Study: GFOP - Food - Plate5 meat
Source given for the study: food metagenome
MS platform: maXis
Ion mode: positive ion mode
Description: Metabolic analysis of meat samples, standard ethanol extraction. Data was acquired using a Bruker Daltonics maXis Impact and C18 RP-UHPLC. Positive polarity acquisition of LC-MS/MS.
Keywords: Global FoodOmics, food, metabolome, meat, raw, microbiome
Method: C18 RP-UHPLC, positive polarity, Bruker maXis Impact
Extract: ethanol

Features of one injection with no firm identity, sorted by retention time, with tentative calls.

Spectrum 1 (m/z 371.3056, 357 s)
dominant [>50%]: 172.1095 [C7H14N3O2+ (C12H25NO lost)]; 371.3050 [C19H39N4O3+ (precursor)] | major [20-50%]: 312.2560 [C18H34NO3+ (CH5N3 lost)]; 130.0872 [C6H12NO2+]; 354.2778 [C19H36N3O3+ (NH3 lost)] | minor [5-20%]: 112.0882 [C5H10N3+]; 311.2725 [C18H35N2O2+ (CH4N2O lost)]; 173.1101; 115.0878 [C5H11N2O+]; 313.2607; 155.0823 [C7H11N2O2+] | trace [<5%]: 189.1354 [C7H17N4O2+ (C12H22O lost)]; 183.1763 [C12H23O+ (C7H16N4O2 lost)]; 355.2824; 109.1021; 200.2033; 70.0686; 113.0616
Likely CCCCCCCCCCCC(=O)NC(CCCN=C(N)N)C(=O)OC or a close isomer (C19H38N4O3, [M+H]+).
Chance of each structure for C19H38N4O3 [M+H]+: CCCCCCCCCCCC(=O)NC(CCCN=C(N)N)C(=O)OC: 0.74 | not listed: 0.26

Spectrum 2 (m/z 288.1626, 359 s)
dominant [>50%]: 135.0455 [C8H7O2+ methylenedioxybenzyl or methoxybenzoyl] | major [20-50%]: 138.0933 [C8H12NO+ from *C=CC(=O)N1CCCCC1]; 288.1623 [C17H22NO3+ (precursor)] | minor [5-20%]: 136.0493 | trace [<5%]: 131.0516; 153.1164
[M+H]+ of C17H21NO3, probably Piperanine, O=C(C=CCCc1ccc2c(c1)OCO2)N1CCCCC1. Likely class: Benzodioxoles. A better scan would help confirm this.
Chance of each structure for C17H21NO3 [M+H]+: Piperanine, O=C(C=CCCc1ccc2c(c1)OCO2)N1CCCCC1: 0.71 | not listed: 0.29

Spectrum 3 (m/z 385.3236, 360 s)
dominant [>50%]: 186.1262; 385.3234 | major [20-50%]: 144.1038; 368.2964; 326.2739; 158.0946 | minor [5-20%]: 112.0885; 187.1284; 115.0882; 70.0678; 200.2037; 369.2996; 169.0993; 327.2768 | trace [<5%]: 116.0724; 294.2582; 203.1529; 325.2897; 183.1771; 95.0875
Precursor loses NH3 to 368.2964. Small ions: 144.1038 C7H14NO2+, 115.0882 C5H11N2O+.

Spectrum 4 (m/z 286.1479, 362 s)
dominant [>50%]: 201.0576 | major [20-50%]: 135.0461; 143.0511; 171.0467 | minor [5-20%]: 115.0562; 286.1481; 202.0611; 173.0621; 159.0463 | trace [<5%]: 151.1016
Candidate ion formulas, none certain: C14H24NO3S+ (score 0.63, explains 69%). Top candidate: [M+H]+ of C14H23NO3S. Under C14H24NO3S+: main product ions: 201.0576 C9H13O3S+, 173.0621 C8H13O2S+, 171.0467 C8H11O2S+, 143.0511 C10H7O+, 135.0461 C8H7O2+, 115.0562 C9H7+.

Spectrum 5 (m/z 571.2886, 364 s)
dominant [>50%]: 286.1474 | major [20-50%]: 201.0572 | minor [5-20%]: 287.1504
Possibly a dimer of the ion at 286.1474. Candidate ion formulas, none certain: C25H48O12P+ (score 0.19, explains 100%).

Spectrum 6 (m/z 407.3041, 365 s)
dominant [>50%]: 407.3041 [C20H40N4NaO3+ (precursor)] | minor [5-20%]: 319.2374; 361.2612 [C18H34N4NaO2+ (C2H6O lost)]; 320.2462 | trace [<5%]: 379.2770; 362.2609
Tentatively Ethyl lauroyl arginate, CCCCCCCCCCCC(=O)NC(CCCN=C(N)N)C(=O)OCC or a related isomer (C20H40N4O3, [M+Na]+). Another ion of the same compound would help confirm this.

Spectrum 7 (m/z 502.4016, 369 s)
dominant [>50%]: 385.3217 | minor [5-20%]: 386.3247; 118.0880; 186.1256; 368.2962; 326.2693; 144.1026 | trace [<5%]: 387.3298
Small ions: 118.0880 C5H12NO2+. Candidate ion formulas, none certain: C28H57NO4P+ (score 0.71, explains 91%). Top candidate: [M+H]+ of C28H56NO4P.

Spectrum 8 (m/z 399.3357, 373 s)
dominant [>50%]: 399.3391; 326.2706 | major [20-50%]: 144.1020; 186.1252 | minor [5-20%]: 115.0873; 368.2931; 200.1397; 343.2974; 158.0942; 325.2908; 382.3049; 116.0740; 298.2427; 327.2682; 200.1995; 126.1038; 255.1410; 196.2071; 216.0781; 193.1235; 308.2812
Precursor loses CH5N to 368.2931. Small ions: 115.0873 C5H11N2O+.
